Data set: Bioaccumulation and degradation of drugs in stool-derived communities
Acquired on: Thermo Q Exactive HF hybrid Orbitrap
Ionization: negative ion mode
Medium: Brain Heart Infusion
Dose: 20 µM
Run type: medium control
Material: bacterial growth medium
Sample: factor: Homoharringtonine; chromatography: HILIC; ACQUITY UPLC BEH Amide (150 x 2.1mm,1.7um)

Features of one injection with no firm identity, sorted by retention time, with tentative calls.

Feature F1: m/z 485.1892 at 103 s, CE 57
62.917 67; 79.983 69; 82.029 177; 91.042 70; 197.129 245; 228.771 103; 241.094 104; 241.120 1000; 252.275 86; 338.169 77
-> Candidate ion formulas, none certain: C20H29N4O10- (score 0.11, explains 71%).

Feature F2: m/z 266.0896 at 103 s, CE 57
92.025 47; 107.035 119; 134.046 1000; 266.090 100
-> [M-H]- of C10H13N5O4, probably Adenosine, Nc1ncnc2c1ncn2C1OC(CO)C(O)C1O.
Assigned peaks: 266.090: C10H12N5O4- (precursor); 134.046: C5H4N5- deprotonated adenine; 92.025: C4H2N3- (loss of C6H10N2O4)
Possible structures for C10H13N5O4 [M-H]- (probability): Adenosine, Nc1ncnc2c1ncn2C1OC(CO)C(O)C1O: 0.78; other: 0.22

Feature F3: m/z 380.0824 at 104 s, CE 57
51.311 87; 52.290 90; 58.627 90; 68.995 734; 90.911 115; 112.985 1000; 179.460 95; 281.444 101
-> [M+CF3COO]- of C10H13N5O4, probably Adenosine, Nc1ncnc2c1ncn2C1OC(CO)C(O)C1O. This ion alone may not settle the call.
Assigned peaks: 112.985: C2F3O2-; 68.995: CF3-

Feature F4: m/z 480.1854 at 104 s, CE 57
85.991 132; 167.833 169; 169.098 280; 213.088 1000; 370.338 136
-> Candidate ion formulas, none certain: C16H35NO13P- (score 0.11, explains 71%).

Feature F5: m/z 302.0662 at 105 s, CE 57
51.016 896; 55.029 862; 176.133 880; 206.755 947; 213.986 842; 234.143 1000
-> The ion is C10H13ClN5O4-. This ion alone may not settle the call. Some main peaks are unassigned, so the spectrum may be mixed.

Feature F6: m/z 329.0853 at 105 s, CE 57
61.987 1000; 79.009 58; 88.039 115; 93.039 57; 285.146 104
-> Candidate ion formulas, none certain: C13H12F3N4O3- (score 0.36, explains 85%).

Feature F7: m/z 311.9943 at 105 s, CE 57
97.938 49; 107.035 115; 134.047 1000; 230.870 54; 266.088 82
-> Candidate ion formulas, none certain: C8H11NO8PS- (score 0.32, explains 64%). The spectrum may be mixed.

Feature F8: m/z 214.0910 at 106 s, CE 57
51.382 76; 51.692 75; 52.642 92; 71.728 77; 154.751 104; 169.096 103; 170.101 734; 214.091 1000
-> The ion is C9H13N2O4-. The selected precursor is its M+1 isotope peak.

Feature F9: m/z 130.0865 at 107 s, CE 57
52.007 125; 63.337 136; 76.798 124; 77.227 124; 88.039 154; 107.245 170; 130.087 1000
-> Best ion formula, uncertain: C6H12NO2-. A better scan would help confirm this.

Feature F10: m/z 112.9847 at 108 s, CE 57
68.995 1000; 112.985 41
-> [M-H]- of C2HF3O2, probably Trifluoroacetic acid, O=C(O)C(F)(F)F. Likely class: Carboxylic acids and derivatives. A better scan would help confirm this.
Assigned peaks: 112.985: C2F3O2- (precursor); 68.995: CF3- (loss of CO2)
Possible structures for C2HF3O2 [M-H]- (probability): Trifluoroacetic acid, O=C(O)C(F)(F)F: 0.77; other: 0.23

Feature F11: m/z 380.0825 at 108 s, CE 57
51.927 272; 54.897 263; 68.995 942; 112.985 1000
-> [M+CF3COO]- of C10H13N5O4, probably Adenosine, Nc1ncnc2c1ncn2C1OC(CO)C(O)C1O. This ion alone may not settle the call.
Assigned peaks: 112.985: C2F3O2-; 68.995: CF3-

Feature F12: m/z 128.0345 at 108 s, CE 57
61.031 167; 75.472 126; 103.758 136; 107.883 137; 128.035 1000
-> The ion is C5H6NO3-. A better scan would help confirm this.

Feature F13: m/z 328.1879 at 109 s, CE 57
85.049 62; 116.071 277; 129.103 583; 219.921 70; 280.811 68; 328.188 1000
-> The ion is C15H26N3O5-. A better scan would help confirm this.
Assigned peaks: 328.188: C15H26N3O5- (precursor); 129.103: C6H13N2O- (loss of C9H13NO4); 116.071: C5H10NO2-

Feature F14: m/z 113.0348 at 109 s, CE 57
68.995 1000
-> The ion is C4H5N2O2-. May be an in-source fragment. Some main peaks are unassigned, so the spectrum may be mixed. The spectrum may be mixed.

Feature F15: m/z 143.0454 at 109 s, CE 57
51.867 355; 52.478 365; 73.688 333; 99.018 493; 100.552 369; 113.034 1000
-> Best ion formula, uncertain: C5H7N2O3-.
Assigned peaks: 113.034: C4H5N2O2- (loss of CH2O); 99.018: C3H3N2O2- (loss of C2H4O)
Possible structures for C5H8N2O3 [M-H]- (probability): 3-(hydroxymethyl)piperazine-2,5-dione, O=C1CNC(=O)C(CO)N1: 0.13; 3-(2-hydroxyethyl)imidazolidine-2,4-dione, O=C1CNC(=O)N1CCO: 0.05; other: 0.82

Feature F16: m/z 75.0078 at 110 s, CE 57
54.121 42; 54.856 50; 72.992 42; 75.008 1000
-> The ion is C2H3O3-. A better scan would help confirm this.
